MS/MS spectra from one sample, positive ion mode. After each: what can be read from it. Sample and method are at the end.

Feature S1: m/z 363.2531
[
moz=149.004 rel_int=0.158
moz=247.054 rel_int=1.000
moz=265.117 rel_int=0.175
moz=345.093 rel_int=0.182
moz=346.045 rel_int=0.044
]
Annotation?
Tentative composition C22H35O4+. A better scan would help confirm this. Much of the strong signal is not assigned to this ion. Elutes at 4.8 min.

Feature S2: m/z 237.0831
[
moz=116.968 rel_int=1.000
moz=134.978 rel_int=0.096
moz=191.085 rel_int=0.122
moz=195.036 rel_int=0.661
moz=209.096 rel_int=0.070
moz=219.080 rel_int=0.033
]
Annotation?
Reads as calcium adduct ion (CaC8H21O3S+). A better scan would help confirm this. Estimated probability 0.91. Elutes at 6.1 min.

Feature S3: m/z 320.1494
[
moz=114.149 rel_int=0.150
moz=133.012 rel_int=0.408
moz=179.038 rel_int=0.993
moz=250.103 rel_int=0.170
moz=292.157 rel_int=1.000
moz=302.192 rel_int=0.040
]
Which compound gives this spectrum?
The ion is C17H22NO5+. A better scan would help confirm this. Much of the strong signal is not assigned to this ion. Elutes at 4.4 min.

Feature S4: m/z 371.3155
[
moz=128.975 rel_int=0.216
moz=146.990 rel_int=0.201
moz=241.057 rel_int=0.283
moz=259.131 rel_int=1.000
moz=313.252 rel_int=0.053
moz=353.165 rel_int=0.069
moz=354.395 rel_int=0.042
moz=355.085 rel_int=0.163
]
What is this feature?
Tentative composition C22H43O4+. A better scan would help confirm this. Much of the strong signal is not assigned to this ion. Elutes at 4.7 min.

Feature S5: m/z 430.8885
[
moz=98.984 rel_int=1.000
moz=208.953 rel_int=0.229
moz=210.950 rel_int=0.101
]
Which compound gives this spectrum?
Likely inorganic or metal-containing ion. Estimated probability 0.80. Elutes at 6.6 min.

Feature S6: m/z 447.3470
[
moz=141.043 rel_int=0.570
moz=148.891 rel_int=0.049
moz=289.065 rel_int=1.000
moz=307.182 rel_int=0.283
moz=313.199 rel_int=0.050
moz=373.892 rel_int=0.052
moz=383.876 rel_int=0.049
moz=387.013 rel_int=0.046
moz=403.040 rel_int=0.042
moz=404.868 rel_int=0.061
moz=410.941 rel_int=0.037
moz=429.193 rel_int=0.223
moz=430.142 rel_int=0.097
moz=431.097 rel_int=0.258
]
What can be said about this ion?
Tentative composition C28H47O4+. A better scan would help confirm this. Much of the strong signal is not assigned to this ion. Elutes at 5.6 min.

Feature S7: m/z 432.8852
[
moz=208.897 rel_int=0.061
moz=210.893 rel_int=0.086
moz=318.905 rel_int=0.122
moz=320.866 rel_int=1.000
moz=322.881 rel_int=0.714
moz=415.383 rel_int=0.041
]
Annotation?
Likely inorganic or metal-containing ion. A better scan would help confirm this. Estimated probability 0.78. Elutes at 5.7 min.

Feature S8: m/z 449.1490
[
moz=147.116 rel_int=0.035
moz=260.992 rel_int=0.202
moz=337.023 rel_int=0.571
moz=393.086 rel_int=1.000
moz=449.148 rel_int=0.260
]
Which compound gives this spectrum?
Tentative composition C19H31O8P2+. A better scan would help confirm this. Estimated probability 0.71. Elutes at 5.4 min.
Possible structures for C19H30O8P2 [M+H]+ (probability): CC(C)(C)c1ccc(OP2(=O)OCC3(COP(=O)(O)OC3)CO2)c(C(C)(C)C)c1: 32% | something else: 68%
Annotated peaks: m/z 260.992 C5H11O8P2+ | m/z 337.023 C11H15O8P2+ | m/z 393.086 C15H23O8P2+ (loss of C4H8) | m/z 449.148 precursor

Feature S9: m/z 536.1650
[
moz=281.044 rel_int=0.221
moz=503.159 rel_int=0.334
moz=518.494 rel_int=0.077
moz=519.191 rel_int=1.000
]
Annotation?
Likely siloxane background ion. A better scan would help confirm this. Estimated probability 0.93. Elutes at 5.0 min.

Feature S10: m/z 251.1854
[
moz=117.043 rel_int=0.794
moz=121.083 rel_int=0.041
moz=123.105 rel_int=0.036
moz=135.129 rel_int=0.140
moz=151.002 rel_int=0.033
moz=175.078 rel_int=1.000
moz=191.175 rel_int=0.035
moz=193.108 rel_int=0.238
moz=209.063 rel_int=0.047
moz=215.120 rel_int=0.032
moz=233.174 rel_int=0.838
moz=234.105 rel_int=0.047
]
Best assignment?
The ion is C12H27O5+. A better scan would help confirm this. Much of the strong signal is not assigned to this ion. Elutes at 4.1 min.

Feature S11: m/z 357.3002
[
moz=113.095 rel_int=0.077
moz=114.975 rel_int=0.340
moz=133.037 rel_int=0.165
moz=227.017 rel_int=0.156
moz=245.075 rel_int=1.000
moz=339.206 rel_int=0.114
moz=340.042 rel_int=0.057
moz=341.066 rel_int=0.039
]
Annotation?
The ion is C21H41O4+. A better scan would help confirm this. Much of the strong signal is not assigned to this ion. Elutes at 5.6 min.

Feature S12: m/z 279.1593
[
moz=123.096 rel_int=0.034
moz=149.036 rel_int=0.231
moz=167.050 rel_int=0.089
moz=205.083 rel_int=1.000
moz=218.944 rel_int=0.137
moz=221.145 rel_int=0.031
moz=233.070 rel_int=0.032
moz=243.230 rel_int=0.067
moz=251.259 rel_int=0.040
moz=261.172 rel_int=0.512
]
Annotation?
The ion is C16H23O4+. A better scan would help confirm this. Much of the strong signal is not assigned to this ion. Elutes at 4.9 min.

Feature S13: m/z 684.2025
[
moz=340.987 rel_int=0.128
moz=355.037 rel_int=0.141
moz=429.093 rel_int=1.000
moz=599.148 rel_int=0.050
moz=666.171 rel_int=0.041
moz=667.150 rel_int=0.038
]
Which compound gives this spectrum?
Likely siloxane background ion. A better scan would help confirm this. Estimated probability 0.93. Elutes at 5.2 min.

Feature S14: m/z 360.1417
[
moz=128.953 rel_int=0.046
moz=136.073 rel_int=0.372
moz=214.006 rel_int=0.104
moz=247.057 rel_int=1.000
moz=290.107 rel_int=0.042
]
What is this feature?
Ion C17H23NNaO6+, likely [M+Na]+ of C17H23NO6; structure open. Estimated probability 0.75. Elutes at 4.4 min.
Possible structures for C17H23NO6 [M+Na]+ (probability): COc1cc(C=CC(=O)O)cc(OC)c1OC(=O)CCCCCN (in silico): 16% | something else: 84%
Annotated peaks: m/z 136.073 C6H11NNaO+ | m/z 247.057 C11H12NaO5+

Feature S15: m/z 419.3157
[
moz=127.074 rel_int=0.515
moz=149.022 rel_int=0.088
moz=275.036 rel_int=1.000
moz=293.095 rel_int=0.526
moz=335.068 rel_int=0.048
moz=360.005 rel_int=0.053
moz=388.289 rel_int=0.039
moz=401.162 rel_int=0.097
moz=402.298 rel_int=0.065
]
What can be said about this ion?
Tentative composition C26H43O4+. A better scan would help confirm this. Much of the strong signal is not assigned to this ion. Elutes at 4.6 min.

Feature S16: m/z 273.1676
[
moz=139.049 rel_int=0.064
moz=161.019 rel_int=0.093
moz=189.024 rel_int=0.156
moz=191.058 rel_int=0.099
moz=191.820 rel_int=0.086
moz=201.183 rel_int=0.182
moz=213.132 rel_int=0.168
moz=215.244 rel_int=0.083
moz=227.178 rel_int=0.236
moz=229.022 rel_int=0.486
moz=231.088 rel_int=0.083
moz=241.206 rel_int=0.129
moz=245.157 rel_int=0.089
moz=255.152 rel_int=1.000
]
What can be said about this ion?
The ion is C12H26NaO5+. This ion alone may not settle the call. Much of the strong signal is not assigned to this ion. Elutes at 4.1 min.

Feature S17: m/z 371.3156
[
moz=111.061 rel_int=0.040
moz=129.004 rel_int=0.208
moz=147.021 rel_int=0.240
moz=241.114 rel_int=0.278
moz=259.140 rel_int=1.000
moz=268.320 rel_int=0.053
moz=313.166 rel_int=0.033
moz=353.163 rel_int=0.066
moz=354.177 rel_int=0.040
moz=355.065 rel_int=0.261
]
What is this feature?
The ion is C22H43O4+. A better scan would help confirm this. Much of the strong signal is not assigned to this ion. Elutes at 5.7 min.

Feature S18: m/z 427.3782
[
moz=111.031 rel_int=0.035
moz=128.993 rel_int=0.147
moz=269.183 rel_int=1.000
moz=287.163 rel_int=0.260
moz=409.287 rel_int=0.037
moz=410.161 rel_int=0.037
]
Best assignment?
The ion is C26H51O4+. A better scan would help confirm this. Much of the strong signal is not assigned to this ion. Elutes at 4.8 min.

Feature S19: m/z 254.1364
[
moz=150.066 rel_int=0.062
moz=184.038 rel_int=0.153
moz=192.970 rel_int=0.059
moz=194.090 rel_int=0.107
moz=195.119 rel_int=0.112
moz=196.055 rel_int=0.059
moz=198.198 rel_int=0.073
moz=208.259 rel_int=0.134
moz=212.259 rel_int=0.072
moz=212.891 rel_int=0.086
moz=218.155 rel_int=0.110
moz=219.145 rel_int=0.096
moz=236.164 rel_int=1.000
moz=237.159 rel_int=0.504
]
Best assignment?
The ion is C11H21NNaO4+. This ion alone may not settle the call. Much of the strong signal is not assigned to this ion. Elutes at 4.7 min.

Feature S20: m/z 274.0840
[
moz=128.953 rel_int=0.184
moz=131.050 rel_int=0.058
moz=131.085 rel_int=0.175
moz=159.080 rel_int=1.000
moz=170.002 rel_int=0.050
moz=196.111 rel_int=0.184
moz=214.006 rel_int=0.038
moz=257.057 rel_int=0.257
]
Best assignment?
Tentative composition C11H17NO5P+. Estimated probability 0.50. Elutes at 5.1 min.
Annotated peaks: m/z 131.050 C9H7O+ | m/z 131.085 C10H11+ | m/z 257.057 C11H14O5P+ (loss of NH3)

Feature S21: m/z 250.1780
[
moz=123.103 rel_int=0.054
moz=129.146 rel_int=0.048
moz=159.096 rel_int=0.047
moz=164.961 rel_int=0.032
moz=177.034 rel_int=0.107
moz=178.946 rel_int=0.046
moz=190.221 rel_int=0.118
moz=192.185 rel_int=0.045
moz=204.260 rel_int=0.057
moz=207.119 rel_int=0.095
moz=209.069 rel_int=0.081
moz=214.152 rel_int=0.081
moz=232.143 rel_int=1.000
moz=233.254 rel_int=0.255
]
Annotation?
Tentative composition C13H25NNaO2+. This ion alone may not settle the call. Estimated probability 0.87. Elutes at 5.5 min.

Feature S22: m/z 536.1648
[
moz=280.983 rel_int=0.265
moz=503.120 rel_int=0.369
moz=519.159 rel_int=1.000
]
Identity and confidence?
Likely siloxane background ion. A better scan would help confirm this. Estimated probability 0.93. Elutes at 6.0 min.

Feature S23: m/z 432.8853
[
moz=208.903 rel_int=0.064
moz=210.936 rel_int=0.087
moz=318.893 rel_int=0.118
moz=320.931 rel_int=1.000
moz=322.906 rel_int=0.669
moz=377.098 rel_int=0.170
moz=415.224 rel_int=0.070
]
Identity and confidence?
Likely inorganic or metal-containing ion. Estimated probability 0.80. Elutes at 6.8 min.

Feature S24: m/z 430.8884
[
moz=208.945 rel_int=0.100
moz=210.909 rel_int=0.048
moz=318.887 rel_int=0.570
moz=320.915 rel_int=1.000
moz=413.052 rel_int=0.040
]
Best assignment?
Likely inorganic or metal-containing ion. Estimated probability 0.65. Elutes at 4.5 min.

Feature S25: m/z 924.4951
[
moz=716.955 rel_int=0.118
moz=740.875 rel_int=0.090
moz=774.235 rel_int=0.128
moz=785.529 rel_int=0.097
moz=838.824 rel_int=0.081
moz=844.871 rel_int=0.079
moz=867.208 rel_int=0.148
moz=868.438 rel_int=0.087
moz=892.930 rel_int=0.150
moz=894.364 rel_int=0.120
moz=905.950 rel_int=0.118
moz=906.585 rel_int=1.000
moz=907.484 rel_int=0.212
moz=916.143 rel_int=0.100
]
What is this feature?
Tentative composition C47H74NO17+. A better scan would help confirm this. Much of the strong signal is not assigned to this ion. Elutes at 4.7 min.

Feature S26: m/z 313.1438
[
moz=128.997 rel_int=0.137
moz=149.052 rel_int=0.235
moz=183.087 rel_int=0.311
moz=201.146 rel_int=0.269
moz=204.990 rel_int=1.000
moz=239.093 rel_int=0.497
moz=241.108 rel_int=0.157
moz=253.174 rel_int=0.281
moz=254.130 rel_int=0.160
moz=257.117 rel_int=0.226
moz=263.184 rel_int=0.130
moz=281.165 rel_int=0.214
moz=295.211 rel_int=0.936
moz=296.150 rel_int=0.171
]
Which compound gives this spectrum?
The ion is C19H21O4+. A better scan would help confirm this. Much of the strong signal is not assigned to this ion. Elutes at 6.5 min.

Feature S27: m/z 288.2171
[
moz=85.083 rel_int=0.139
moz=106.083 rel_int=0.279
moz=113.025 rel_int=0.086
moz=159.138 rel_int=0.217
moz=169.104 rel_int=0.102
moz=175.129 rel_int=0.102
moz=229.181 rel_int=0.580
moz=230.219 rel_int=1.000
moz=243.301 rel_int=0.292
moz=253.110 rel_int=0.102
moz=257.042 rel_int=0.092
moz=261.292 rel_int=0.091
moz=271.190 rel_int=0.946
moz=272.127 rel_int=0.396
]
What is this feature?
Tentative composition C15H30NO4+. Much of the strong signal is not assigned to this ion. Elutes at 4.3 min.

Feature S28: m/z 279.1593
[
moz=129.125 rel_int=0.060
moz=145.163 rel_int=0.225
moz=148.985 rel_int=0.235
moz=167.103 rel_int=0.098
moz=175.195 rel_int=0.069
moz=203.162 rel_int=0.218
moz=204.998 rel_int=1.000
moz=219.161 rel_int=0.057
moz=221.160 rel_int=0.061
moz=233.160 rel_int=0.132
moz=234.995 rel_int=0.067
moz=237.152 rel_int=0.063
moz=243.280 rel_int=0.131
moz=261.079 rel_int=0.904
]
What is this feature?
The ion is C16H23O4+. A better scan would help confirm this. Much of the strong signal is not assigned to this ion. Elutes at 5.8 min.

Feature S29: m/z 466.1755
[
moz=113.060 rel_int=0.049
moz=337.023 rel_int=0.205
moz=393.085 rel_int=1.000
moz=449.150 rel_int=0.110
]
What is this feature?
Tentative composition C19H34NO8P2+. This ion alone may not settle the call. Estimated probability 0.50. Elutes at 5.4 min.
Annotated peaks: m/z 113.060 C6H9O2+ | m/z 337.023 C11H15O8P2+ | m/z 393.085 C15H23O8P2+ (loss of C4H11N) | m/z 449.150 C19H31O8P2+ (loss of NH3)

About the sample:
Organism or sample type: Homo sapiens
MS platform: LTQ Orbitrap Velos
Preparation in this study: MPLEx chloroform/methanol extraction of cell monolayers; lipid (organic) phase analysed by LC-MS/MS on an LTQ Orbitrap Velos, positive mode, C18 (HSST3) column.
Sample: treatment: mock infection; method: lipidomics LC-MS/MS, positive mode, C18 column, LTQ Orbitrap Velos; material: cultured lung cells, lipid extract; strain: Calu-3; time: 12 h; extract: MPLEx chloroform/methanol, organic phase (lipids)
Project: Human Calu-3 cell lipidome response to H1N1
Keywords: omics, lipidomics, H7N9
